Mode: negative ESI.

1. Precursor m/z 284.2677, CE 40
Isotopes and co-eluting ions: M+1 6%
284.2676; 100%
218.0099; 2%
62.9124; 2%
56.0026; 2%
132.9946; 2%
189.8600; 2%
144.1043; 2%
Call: Ion formula probably C18H35O2-. What was isolated is the M+1 isotope of that ion. Eluted at 11.2 min.

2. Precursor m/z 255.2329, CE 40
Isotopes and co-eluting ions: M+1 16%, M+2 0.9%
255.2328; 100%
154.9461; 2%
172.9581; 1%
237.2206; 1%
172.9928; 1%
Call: Ion formula probably C16H31O2-. A better scan would help confirm this. Eluted at 11.2 min.

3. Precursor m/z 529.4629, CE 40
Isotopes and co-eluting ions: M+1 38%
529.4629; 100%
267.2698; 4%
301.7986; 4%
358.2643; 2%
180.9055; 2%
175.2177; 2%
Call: Ion formula probably C35H61O3-. Eluted at 11.2 min.

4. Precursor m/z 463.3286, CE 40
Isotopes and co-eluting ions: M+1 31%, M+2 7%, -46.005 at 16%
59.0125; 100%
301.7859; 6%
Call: Ion formula probably C24H47O8-. A better scan would help confirm this. Eluted at 11.2 min.

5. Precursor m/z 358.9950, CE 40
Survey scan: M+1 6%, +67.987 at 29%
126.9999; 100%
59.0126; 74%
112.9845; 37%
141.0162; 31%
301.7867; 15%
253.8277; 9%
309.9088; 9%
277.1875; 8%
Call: Reads as salt cluster ion (C8H9O8F3Na3-). Confidence 0.96. Eluted at 11.2 min.

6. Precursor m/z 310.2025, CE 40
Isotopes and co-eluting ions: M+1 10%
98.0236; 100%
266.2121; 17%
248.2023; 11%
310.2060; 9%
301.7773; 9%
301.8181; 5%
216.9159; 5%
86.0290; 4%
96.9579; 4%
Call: Ion formula probably C17H28NO4-. A better scan would help confirm this. Eluted at 11.2 min.

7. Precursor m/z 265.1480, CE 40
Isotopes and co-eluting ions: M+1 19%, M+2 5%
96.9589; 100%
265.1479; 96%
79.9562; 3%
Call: Ion formula probably C12H25O4S-. Eluted at 11.2 min.

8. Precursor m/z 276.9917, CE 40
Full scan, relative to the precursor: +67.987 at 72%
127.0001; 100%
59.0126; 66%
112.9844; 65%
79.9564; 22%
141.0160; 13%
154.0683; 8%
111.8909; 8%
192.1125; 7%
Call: Reads as magnesium adduct ion (MgC15H6O2Cl-). Confidence 0.59. Eluted at 11.2 min.

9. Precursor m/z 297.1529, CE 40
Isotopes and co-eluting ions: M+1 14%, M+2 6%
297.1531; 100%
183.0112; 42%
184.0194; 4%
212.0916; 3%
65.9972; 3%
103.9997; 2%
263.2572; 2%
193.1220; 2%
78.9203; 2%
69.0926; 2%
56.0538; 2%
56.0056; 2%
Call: Reads as metal adduct ion. Confidence 0.59. Eluted at 11.2 min.

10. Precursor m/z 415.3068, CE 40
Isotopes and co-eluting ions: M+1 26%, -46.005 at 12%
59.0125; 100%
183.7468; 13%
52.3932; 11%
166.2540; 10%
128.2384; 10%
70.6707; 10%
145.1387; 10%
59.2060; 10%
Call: Ion formula probably C23H43O6-. A better scan would help confirm this. Eluted at 11.2 min.

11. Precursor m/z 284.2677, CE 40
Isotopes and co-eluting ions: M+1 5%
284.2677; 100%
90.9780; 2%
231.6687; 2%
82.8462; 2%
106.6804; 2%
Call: Ion formula C18H35O2-; adduct and structure open. What was isolated is the M+1 isotope of that ion. Eluted at 11.3 min.

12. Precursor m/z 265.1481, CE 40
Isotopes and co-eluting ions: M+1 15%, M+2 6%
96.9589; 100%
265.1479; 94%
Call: Ion formula C12H25O4S-; adduct and structure open. A better scan would help confirm this. Eluted at 11.3 min.

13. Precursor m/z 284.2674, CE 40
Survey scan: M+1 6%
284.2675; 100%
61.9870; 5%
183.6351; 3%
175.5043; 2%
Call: Ion formula probably C18H35O2-. What was isolated is the M+1 isotope of that ion. Eluted at 11.3 min.

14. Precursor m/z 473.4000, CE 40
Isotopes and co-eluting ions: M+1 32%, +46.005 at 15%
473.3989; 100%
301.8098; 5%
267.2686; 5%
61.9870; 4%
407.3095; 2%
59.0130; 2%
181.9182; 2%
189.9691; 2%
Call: Ion formula probably C31H53O3-. A better scan would help confirm this. Eluted at 11.4 min.

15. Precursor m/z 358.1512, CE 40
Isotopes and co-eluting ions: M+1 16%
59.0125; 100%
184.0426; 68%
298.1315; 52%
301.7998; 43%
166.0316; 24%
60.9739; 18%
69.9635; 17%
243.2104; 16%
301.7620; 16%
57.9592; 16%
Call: Ion formula probably C16H24NO8-. Some main peaks are unassigned, so the spectrum may be mixed. Eluted at 11.5 min.

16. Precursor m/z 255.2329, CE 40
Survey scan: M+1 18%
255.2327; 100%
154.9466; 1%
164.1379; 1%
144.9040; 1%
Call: Ion formula probably C16H31O2-. Eluted at 11.5 min.

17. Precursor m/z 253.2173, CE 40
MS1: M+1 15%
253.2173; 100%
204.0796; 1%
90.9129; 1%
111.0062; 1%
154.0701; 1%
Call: Ion formula probably C16H29O2-. Eluted at 11.6 min.

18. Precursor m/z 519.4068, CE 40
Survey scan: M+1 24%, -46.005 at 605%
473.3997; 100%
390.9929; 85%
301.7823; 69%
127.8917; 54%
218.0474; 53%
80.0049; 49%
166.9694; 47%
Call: Ion formula probably C32H55O5-. A better scan would help confirm this. Some main peaks are unassigned, so the spectrum may be mixed. Eluted at 11.6 min.

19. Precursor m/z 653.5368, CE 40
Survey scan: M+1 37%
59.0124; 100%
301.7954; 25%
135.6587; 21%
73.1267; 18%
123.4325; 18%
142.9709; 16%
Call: Ion formula probably C39H73O7-. A better scan would help confirm this. Eluted at 11.6 min.

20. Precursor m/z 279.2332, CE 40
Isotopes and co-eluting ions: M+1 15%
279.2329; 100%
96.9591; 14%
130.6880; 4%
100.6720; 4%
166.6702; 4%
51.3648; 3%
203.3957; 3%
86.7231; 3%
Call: Ion formula probably C18H31O2-. A better scan would help confirm this. Eluted at 11.6 min.

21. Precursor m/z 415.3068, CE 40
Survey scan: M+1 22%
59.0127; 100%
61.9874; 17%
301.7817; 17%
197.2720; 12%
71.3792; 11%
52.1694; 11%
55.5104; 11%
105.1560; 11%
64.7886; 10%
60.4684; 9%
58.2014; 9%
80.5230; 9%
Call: Ion formula probably C23H43O6-. A better scan would help confirm this. Eluted at 11.6 min.

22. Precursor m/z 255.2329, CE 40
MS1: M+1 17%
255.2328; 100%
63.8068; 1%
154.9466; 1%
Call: Ion formula probably C16H31O2-. A better scan would help confirm this. Eluted at 11.6 min.

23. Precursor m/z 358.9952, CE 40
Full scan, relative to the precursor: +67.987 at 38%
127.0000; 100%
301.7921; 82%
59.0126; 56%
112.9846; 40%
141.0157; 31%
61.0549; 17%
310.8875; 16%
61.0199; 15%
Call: Reads as salt cluster ion (C8H9O8F3Na3-). Confidence 0.96. Eluted at 11.6 min.

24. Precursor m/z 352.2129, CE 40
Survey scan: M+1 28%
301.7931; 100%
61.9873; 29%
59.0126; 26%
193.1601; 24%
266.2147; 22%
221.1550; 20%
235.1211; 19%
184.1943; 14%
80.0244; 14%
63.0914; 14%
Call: Ion formula probably C19H30NO5-. A better scan would help confirm this. Some main peaks are unassigned, so the spectrum may be mixed. Eluted at 11.7 min.

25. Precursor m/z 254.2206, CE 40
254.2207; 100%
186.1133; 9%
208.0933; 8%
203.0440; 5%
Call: Ion formula probably C16H29O2-. What was isolated is the M+1 isotope of that ion. Eluted at 11.7 min.

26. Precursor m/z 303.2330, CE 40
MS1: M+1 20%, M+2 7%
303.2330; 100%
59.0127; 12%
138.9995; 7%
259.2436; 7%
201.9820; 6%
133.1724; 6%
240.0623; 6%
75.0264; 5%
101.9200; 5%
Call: Ion formula probably C20H31O2-. Eluted at 11.7 min.

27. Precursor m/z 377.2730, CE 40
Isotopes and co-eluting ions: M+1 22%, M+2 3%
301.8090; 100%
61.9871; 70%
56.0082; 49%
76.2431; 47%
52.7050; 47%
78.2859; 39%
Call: Ion formula probably C20H41O4S-. Another ion of the same compound would help confirm this. Some main peaks are unassigned, so the spectrum may be mixed. Eluted at 11.8 min.

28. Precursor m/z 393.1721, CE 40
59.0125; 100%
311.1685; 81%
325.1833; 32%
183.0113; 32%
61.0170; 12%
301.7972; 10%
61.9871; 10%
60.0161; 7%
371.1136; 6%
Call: Ion formula probably C19H30NaO5S-. Likely class: Benzene and substituted derivatives. Another ion of the same compound would help confirm this. Confidence 0.86. The spectrum may be mixed. Eluted at 11.8 min.
Fragment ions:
- 183.0113 = C8H7O3S-
- 311.1685 = C17H27O3S-
- 325.1833 = C18H29O3S-

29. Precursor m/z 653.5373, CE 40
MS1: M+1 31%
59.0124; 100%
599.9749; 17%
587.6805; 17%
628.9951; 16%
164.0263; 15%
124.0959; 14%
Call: Ion formula probably C39H73O7-. A better scan would help confirm this. Eluted at 11.8 min.

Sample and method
Sample origin: Homo sapiens; Rickettsia parkeri
Instrument: Thermo Q Exactive HF hybrid Orbitrap
Treatment: Rickettsia parkeri infection
Material: A549 cells
Strain: A549
Time: 4 days
Dataset: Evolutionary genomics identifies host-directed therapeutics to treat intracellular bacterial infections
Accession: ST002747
